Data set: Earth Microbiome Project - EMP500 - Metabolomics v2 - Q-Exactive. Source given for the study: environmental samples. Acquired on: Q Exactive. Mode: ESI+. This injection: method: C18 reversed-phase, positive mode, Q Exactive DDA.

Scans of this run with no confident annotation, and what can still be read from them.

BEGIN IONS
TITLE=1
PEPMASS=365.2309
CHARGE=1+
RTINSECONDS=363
71.086 97 C5H11+
81.070 67 C6H9+
95.085 56 C7H11+
99.080 82 C6H11O+
107.085 57 C8H11+
109.101 45 C8H13+
147.117 39 C11H15+
151.015 49
179.011 132
207.137 38 C13H19O2+
231.138 164
329.211 40
347.222 50
365.229 999 C19H34NaO5+ precursor
END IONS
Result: Ion formula probably C19H34NaO5+. This ion alone may not settle the call. Estimated probability 0.60.

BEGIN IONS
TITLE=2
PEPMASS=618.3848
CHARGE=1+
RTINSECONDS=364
55.055 105 C4H7+
81.070 127 C6H9+
83.086 153 C6H11+
97.101 268 C7H13+
107.086 132 C8H11+
123.117 185 C9H15+
125.096 377 C8H13O+
171.101 96 C9H15O3+
187.132 96 C10H19O3+
189.112 443 C9H17O4+
227.128 999 C12H19O4+
397.221 242 C21H33O7+
413.255 350
415.231 182
END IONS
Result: Ion formula probably C31H56NO11+.

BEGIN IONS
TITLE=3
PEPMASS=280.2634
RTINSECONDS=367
57.070 293 C4H9+
67.055 479 C5H7+
69.070 320 C5H9+
81.070 910 C6H9+
83.086 370 C6H11+
93.070 277 C7H9+
95.085 844 C7H11+
97.101 255 C7H13+
107.085 291 C8H11+
109.101 543 C8H13+
133.065 999
245.226 458 C18H29+
263.237 414 C18H31O+
280.263 388 C18H34NO+ precursor
END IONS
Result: Composition C18H34NO+; not identified further. Estimated probability 0.99.

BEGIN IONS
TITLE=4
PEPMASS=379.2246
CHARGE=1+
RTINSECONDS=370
55.018 34
175.015 999 C8H8KO2+
193.026 242 C8H10KO3+
249.088 260 C12H18KO3+
305.151 53 C16H26KO3+
323.162 46 C16H28KO4+
END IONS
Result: Ion formula probably C20H36KO4+. This ion alone may not settle the call. Estimated probability 0.69.

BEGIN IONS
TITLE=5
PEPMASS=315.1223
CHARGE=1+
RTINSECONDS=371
57.070 425 C4H9+
71.086 575 C5H11+
81.070 891 C6H9+
83.086 296 C6H11+
95.085 606 C7H11+
99.081 287 C6H11O+
105.033 299 C7H5O+
105.070 331 C8H9+
107.086 360 C8H11+
109.101 411 C8H13+
125.096 256 C8H13O+
135.117 491 C10H15+
145.101 307 C11H13+
149.059 999 C9H9O2+
END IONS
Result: Ion formula probably C18H19O5+. This scan alone may not settle the call. Estimated probability 0.73.

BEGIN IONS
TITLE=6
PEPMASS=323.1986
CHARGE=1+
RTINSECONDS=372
109.005 42 C2H6O3P+
137.000 999 C3H6O4P+
155.010 150 C3H8O5P+
193.062 38
211.073 197 C7H16O5P+
267.135 57 C11H24O5P+
END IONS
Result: [M+H]+ of C15H31O5P, probably butyl 3-dibutoxyphosphorylpropanoate, CCCCOC(=O)CCP(=O)(OCCCC)OCCCC. Class: Organic phosphonic acids and derivatives. Estimated probability 0.73.
Candidates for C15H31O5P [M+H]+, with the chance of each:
butyl 3-dibutoxyphosphorylpropanoate, CCCCOC(=O)CCP(=O)(OCCCC)OCCCC (0.73)
something else (0.27)

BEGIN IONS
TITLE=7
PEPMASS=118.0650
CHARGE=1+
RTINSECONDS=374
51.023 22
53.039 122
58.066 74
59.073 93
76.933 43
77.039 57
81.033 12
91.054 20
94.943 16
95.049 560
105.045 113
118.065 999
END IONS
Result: Ion formula probably C8H8N+.

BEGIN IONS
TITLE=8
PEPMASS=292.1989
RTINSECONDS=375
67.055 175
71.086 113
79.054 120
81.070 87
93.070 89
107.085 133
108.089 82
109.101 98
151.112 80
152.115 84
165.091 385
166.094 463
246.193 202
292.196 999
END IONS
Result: Composition C18H27O3+; not identified further. The selected precursor is its M+1 isotope peak. Estimated probability 0.96.

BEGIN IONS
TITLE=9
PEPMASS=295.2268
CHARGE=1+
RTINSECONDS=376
57.070 539 C4H9+
67.055 465 C5H7+
69.070 371 C5H9+
71.086 673 C5H11+
81.070 739 C6H9+
93.070 503 C7H9+
95.085 671 C7H11+
99.080 490 C6H11O+
107.086 373 C8H11+
109.101 452 C8H13+
119.085 387 C9H11+
133.101 412 C10H13+
277.216 904 C18H29O2+
295.226 999 C18H31O3+ precursor
END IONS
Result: Tentatively the lipid FA 18:3;O (C18H30O3, [M+H]+). Estimated probability 0.54.

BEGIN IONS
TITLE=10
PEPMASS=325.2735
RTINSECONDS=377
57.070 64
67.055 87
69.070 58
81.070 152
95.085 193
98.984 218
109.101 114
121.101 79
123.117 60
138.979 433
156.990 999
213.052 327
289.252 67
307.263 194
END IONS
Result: Likely formula C20H36O3 ([M+H]+, ion C20H37O3+). Much of the strong signal is not assigned to this ion.

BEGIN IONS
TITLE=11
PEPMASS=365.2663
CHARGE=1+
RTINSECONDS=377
71.086 81 C5H11+
81.070 57 C6H9+
93.070 43 C7H9+
95.085 60 C7H11+
99.080 67 C6H11O+
107.085 59 C8H11+
109.101 45 C8H13+
119.085 45 C9H11+
121.101 38 C9H13+
159.117 33 C12H15+
181.122 35 C11H17O2+
231.136 33
347.256 45 C20H36NaO3+
365.266 999 C20H38NaO4+ precursor
END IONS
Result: Ion formula probably C20H38NaO4+. This ion alone may not settle the call. Estimated probability 0.56.

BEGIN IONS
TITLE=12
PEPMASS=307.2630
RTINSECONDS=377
67.054 292 C5H7+
71.086 167 C5H11+
81.070 504 C6H9+
93.070 146 C7H9+
95.086 623 C7H11+
105.033 694 C7H5O+
107.085 154 C8H11+
109.101 319 C8H13+
121.101 188 C9H13+
135.117 153 C10H15+
149.060 936
163.075 999
289.252 162 C20H33O+
307.263 435 C20H35O2+ precursor
END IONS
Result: Composition C20H35O2+; not identified further. Estimated probability 1.00.

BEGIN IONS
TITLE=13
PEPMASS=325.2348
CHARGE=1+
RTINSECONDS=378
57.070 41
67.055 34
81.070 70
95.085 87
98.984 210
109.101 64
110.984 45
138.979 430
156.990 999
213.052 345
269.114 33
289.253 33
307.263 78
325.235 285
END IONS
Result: Ion formula probably C17H34NaO4+.

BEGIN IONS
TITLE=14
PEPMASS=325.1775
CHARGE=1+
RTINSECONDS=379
57.070 41 C4H9+
67.054 28
81.070 60 C6H9+
83.086 23
95.085 60 C7H11+
98.984 214 H4O4P+
109.101 36
110.984 39
121.101 25
138.979 398 C2H4O5P+
156.990 999 C2H6O6P+
213.052 330 C6H14O6P+
269.114 32
307.263 59
END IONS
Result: Likely formula C14H29O6P ([M+H]+, ion C14H30O6P+). Class: Organic phosphonic acids and derivatives. Estimated probability 0.89.

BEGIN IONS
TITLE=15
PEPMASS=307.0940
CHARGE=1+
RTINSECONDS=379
67.055 570 C5H7+
69.070 287 C5H9+
71.086 277 C5H11+
81.070 833 C6H9+
83.086 265 C6H11+
93.070 337 C7H9+
95.085 999 C7H11+
105.033 295 C7H5O+
107.085 287 C8H11+
109.101 546
121.101 420 C9H13+
123.117 292
163.075 840 C10H11O2+
307.095 377 C17H16NaO4+ precursor
END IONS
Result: Likely formula C17H16O4 ([M+Na]+, ion C17H16NaO4+). Estimated probability 0.86.
Candidates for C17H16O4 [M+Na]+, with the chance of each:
CC(COC(=O)c1ccccc1)OC(=O)c1ccccc1 (0.47)
3-benzoyloxypropyl benzoate, O=C(OCCCOC(=O)c1ccccc1)c1ccccc1 (0.14)
something else (0.39)
